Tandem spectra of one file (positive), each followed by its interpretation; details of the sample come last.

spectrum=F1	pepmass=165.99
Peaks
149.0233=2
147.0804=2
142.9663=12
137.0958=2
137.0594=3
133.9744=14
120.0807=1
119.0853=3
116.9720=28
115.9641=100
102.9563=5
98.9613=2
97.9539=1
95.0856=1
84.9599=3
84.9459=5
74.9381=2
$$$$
Likely inorganic or metal-containing ion. RT 5.4 min.

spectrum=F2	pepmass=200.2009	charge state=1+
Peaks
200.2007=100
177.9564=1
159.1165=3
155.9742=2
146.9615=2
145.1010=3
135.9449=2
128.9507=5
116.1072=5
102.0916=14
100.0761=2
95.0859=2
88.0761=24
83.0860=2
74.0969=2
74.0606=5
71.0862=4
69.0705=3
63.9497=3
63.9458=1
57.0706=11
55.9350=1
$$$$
By mass alone: 116.1072 C6H14NO+, 102.0916 C5H12NO+, 100.0761 C5H10NO+, 88.0761 C4H10NO+, 83.0860 C6H11+, 74.0969 C4H12N+, 74.0606 C3H8NO+, 71.0862 C5H11+, 69.0705 C5H9+, 57.0706 C4H9+. No confident formula. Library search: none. RT 5.4 min.

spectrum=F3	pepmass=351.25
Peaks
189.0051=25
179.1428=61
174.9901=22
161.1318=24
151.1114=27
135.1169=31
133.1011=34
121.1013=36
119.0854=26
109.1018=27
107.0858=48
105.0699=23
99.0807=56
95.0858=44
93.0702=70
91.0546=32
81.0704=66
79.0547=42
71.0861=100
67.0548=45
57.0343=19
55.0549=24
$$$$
By mass alone: 119.0854 C9H11+, 109.1018 C8H13+, 107.0858 C8H11+, 105.0699 C8H9+, 99.0807 C6H11O+, 95.0858 C7H11+, 93.0702 C7H9+, 91.0546 C7H7+, 81.0704 C6H9+, 79.0547 C6H7+, 71.0861 C5H11+, 67.0548 C5H7+, 55.0549 C4H7+. Possible markers: 91.0546 (benzyl or tropylium). No confident formula. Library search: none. RT 5.4 min.

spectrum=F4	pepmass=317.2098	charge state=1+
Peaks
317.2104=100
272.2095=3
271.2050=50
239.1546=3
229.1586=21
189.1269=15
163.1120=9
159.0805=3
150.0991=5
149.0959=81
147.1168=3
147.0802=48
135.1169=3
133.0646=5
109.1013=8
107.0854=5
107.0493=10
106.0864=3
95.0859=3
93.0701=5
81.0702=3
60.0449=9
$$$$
By mass alone: 163.1120 C11H15O+, 109.1013 C8H13+, 107.0854 C8H11+, 107.0493 C7H7O+, 93.0701 C7H9+, 60.0449 C2H6NO+. No confident formula. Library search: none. RT 5.4 min.

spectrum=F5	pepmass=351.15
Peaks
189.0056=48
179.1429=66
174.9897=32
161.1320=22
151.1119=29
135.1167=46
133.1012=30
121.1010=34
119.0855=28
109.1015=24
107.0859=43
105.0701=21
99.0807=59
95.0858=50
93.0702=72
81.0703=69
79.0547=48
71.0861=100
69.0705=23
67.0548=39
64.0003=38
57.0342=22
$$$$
Likely nickel adduct ion: NiC15H33O3S+. A better scan would help confirm this. RT 5.4 min.

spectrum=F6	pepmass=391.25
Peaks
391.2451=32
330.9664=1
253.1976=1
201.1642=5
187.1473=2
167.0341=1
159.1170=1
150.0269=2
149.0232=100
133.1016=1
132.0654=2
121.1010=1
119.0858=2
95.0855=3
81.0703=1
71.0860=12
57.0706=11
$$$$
By mass alone: 71.0860 C5H11+, 57.0706 C4H9+. No confident formula. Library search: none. RT 5.4 min.

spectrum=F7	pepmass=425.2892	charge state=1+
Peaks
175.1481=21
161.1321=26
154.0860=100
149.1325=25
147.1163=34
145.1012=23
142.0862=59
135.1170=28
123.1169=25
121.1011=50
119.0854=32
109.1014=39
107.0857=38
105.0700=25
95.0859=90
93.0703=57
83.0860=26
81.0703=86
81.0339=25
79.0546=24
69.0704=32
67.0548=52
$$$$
By mass alone: 161.1321 C12H17+, 149.1325 C11H17+, 145.1012 C11H13+, 142.0862 C7H12NO2+, 123.1169 C9H15+, 119.0854 C9H11+, 109.1014 C8H13+, 107.0857 C8H11+, 105.0700 C8H9+, 95.0859 C7H11+, 93.0703 C7H9+, 83.0860 C6H11+, 81.0703 C6H9+, 81.0339 C5H5O+, 79.0546 C6H7+, 69.0704 C5H9+, 67.0548 C5H7+. No confident formula. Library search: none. RT 5.4 min.

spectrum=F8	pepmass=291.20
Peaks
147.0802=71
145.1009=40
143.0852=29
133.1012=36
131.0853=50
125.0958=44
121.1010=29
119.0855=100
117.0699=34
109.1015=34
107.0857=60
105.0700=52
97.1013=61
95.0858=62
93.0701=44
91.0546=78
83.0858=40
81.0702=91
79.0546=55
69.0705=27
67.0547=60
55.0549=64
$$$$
By mass alone: 97.1013 C7H13+, 91.0546 C7H7+, 83.0858 C6H11+, 81.0702 C6H9+, 79.0546 C6H7+, 69.0705 C5H9+, 67.0547 C5H7+, 55.0549 C4H7+. Possible markers: 91.0546 (benzyl or tropylium). No confident formula. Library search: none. RT 5.4 min.

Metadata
Source: Euphorbiaceae
Instrument: Q-Exactive Plus
Preparation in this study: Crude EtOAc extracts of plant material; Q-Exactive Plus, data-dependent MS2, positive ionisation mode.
Extract: ethyl acetate
Method: Q-Exactive Plus, ddMS2, positive mode
Material: plant crude extract
Setting: New Caledonia
Study: New Caledonian Euphorbiaceae part1
